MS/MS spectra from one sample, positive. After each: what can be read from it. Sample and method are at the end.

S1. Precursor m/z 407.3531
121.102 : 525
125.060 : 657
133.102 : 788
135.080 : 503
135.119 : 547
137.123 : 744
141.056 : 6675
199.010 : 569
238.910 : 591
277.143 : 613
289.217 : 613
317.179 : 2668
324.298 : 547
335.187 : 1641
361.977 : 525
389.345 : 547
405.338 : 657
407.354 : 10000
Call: Low-mass fragments fit 133.102 C10H13+, 121.102 C9H13+. No formula scored well. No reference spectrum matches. It comes off at 12.1 min.

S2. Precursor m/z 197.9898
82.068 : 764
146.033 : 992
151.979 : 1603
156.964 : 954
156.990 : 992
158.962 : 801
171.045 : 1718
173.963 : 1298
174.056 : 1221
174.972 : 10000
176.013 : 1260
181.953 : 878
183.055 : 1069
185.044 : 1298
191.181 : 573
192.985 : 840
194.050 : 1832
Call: Reads as inorganic or metal-containing ion. A better scan would help confirm this. It comes off at 8.8 min.

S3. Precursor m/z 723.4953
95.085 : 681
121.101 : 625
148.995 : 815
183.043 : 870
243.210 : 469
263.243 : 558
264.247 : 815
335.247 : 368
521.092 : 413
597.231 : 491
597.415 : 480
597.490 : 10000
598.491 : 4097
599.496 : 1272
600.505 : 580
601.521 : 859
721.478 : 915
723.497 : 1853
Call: Ion C41H72O8P+, likely [M+H]+ of C41H71O8P; structure open. It comes off at 11.9 min.
Ranked candidates for C41H71O8P [M+H]+: CCC=CCC=CCC=CCCCCCCCC(=O)OC(COC(=O)CCCCCCCC=CCC=CCCCCC)COP(=O)(O)OCC: 0.30; something else: 0.70
Assigned peaks: m/z 95.085 C7H11+; m/z 121.101 C9H13+; m/z 183.043 C12H7O2+; m/z 243.210 C18H27+; m/z 601.521 C39H69O4+; m/z 723.497 C41H72O8P+ precursor

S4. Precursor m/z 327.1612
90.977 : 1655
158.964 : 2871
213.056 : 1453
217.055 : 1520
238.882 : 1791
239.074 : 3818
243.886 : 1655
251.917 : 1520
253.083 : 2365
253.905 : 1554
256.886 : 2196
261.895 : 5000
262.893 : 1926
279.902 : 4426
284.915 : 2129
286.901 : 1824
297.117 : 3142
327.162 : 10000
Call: Tentative composition C20H23O4+. A better scan would help confirm this. Much of the strong signal is not assigned to this ion. It comes off at 12.6 min.

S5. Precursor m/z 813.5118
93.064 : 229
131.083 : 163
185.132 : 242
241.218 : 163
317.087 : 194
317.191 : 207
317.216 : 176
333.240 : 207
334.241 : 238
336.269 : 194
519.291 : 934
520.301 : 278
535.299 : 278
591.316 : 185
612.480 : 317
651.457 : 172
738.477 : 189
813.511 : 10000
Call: Losses from the precursor: C2H5NO2 to 738.477, C6H10O5 to 651.457. No formula scored well. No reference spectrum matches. It comes off at 10.5 min.

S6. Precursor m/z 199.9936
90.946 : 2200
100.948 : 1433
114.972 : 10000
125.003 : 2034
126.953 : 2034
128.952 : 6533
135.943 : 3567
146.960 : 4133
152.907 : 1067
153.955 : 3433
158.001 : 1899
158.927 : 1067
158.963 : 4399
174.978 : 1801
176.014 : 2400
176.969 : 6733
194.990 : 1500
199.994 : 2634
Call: Reads as inorganic or metal-containing ion. A better scan would help confirm this. It comes off at 15.0 min.

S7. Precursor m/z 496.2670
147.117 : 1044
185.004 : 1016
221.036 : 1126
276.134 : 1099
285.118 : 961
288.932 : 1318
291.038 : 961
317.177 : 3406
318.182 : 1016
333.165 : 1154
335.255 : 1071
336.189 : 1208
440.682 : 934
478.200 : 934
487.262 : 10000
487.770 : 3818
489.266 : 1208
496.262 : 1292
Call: Low-mass fragments fit 147.117 C11H15+. No formula scored well. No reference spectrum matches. It comes off at 9.5 min.

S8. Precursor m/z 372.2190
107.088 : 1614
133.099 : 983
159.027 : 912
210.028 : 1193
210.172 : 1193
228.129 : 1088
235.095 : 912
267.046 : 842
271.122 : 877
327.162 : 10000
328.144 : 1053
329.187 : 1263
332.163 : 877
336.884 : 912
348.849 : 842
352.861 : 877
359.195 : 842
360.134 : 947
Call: Tentative composition C22H30NO4+. A better scan would help confirm this. Much of the strong signal is not assigned to this ion. It comes off at 8.0 min.

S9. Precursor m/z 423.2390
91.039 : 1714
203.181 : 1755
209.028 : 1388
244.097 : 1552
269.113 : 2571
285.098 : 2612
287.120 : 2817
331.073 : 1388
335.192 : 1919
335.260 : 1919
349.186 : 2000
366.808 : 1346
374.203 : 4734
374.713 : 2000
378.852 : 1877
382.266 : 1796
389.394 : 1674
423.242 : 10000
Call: Low-mass fragments fit 91.039 C3H7O3+. No formula scored well. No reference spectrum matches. It comes off at 9.9 min.

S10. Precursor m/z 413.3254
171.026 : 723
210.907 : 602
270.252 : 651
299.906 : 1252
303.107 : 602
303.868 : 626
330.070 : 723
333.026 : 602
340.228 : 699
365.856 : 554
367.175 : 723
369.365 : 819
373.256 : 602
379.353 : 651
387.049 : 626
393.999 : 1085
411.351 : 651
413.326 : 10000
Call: No formula scored well. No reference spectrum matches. It comes off at 9.6 min.

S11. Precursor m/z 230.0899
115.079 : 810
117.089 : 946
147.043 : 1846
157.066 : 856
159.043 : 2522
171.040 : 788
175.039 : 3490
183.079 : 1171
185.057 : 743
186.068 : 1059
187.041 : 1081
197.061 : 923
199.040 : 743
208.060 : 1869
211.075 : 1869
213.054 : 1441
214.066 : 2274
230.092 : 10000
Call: No formula scored well. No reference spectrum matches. It comes off at 9.0 min.

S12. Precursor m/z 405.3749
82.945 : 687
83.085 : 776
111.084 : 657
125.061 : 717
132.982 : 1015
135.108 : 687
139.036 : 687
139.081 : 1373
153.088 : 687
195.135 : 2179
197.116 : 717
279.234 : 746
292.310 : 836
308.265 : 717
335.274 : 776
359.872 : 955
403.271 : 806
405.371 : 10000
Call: Low-mass fragments fit 83.085 C6H11+. No formula scored well. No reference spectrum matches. It comes off at 12.8 min.

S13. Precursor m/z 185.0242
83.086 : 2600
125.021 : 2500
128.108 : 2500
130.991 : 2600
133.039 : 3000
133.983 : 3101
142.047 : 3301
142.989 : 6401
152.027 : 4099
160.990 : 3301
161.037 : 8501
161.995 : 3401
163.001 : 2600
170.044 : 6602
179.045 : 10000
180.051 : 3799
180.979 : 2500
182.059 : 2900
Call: No formula scored well. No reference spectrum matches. It comes off at 7.6 min.

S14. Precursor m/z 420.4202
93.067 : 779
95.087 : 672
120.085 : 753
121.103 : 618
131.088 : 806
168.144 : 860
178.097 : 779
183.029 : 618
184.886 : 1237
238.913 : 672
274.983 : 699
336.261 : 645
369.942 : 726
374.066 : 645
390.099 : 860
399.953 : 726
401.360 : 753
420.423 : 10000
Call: No formula scored well. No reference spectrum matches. It comes off at 12.7 min.

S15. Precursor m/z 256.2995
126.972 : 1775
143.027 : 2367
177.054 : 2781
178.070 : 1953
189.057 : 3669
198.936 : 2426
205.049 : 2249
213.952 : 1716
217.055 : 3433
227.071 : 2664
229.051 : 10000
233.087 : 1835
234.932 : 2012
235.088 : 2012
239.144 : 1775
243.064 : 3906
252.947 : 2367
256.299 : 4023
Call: Tentative composition C17H38N+. Much of the strong signal is not assigned to this ion. It comes off at 7.9 min.

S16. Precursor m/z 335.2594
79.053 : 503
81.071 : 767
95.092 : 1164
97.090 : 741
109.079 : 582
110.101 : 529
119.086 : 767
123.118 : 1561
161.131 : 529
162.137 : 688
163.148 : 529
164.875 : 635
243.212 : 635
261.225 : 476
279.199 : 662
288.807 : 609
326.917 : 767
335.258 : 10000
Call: Ion formula C21H35O3+; adduct and structure open. A better scan would help confirm this. It comes off at 12.1 min.

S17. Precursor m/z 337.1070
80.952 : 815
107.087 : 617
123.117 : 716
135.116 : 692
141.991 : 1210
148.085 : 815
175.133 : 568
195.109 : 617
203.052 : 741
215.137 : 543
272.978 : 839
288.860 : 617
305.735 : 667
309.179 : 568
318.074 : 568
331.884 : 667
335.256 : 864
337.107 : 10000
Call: Low-mass fragments fit 123.117 C9H15+. No formula scored well. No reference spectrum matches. It comes off at 13.0 min.

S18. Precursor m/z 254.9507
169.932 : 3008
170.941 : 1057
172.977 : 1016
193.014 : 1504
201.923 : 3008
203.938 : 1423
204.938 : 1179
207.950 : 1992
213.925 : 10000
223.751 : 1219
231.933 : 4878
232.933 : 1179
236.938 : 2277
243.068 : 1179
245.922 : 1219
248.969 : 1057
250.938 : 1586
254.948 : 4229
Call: Tentative composition C7H6Cl3N2O2+. A better scan would help confirm this. Much of the strong signal is not assigned to this ion. It comes off at 14.9 min.

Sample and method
Sample origin: Citrus sinensis
Mass spectrometer: maXis 4G
Study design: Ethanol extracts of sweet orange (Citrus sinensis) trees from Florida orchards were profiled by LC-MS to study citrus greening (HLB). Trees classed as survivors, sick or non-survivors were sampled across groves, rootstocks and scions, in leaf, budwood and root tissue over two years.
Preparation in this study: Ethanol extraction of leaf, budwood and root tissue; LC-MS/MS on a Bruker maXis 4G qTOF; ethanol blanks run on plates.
Material: Leaf
Extract: ethanol
Genotype: rootstock Swingle
Setting: orchard grove
Strain: Hamlin scion
Disease rating: 1
Data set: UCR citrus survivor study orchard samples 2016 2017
